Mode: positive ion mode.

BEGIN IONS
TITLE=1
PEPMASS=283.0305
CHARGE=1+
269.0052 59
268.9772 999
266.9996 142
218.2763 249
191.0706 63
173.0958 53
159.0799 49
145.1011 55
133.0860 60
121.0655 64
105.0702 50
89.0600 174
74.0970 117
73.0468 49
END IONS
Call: Reads as inorganic or metal-containing ion. A better scan would help confirm this. (p = 0.78). Retention 2.2 min.

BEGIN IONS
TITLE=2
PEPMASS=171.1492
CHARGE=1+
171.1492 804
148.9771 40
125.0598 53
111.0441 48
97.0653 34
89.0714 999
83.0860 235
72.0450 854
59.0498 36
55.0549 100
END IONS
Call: C9H19N2O+; most likely C9H18N2O as [M+H]+. No structure assigned. (p = 0.89). Retention 2.3 min.
Candidates for C9H18N2O [M+H]+, with the chance of each: 3-Cyclohexyl-1,1-dimethylurea, CN(C)C(=O)NC1CCCCC1 (0.24); none of these (0.76)
Fragment ions: 55.0549: C4H7+; 72.0450: C3H6NO+ (loss of C6H13N); 83.0860: C6H11+ (loss of C3H8N2O); 89.0714: C3H9N2O+ (loss of C6H10); 171.1492: C9H19N2O+ precursor

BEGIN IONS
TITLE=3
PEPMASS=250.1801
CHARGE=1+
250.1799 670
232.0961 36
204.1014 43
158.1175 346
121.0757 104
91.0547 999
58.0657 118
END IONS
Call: C15H24NO2+; most likely C15H24NO2 as [M]+. No structure assigned. (p = 0.89). Retention 2.3 min.
Candidates, with the chance of each: C[N+](C)(CCCCCC(=O)O)Cc1ccccc1 as [M]+ (in silico) (0.21); 8-(benzylamino)octanoic acid, O=C(O)CCCCCCCNCc1ccccc1 as [M+H]+ (0.03); none of these (0.76)
Fragment ions: 58.0657: C3H8N+; 91.0547: C7H7+; 158.1175: C8H16NO2+ (loss of C7H8); 250.1799: C15H24NO2+ precursor

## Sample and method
Source given for the study: environmental samples
MS platform: Q Exactive HF
Preparation in this study: Solid phase extraction of river water on C18, HLB or PPL cartridges; analysis by LC-MS/MS on a Q Exactive HF.
Run details: extract: HLB solid phase extraction; material: river water dissolved organic matter
Study: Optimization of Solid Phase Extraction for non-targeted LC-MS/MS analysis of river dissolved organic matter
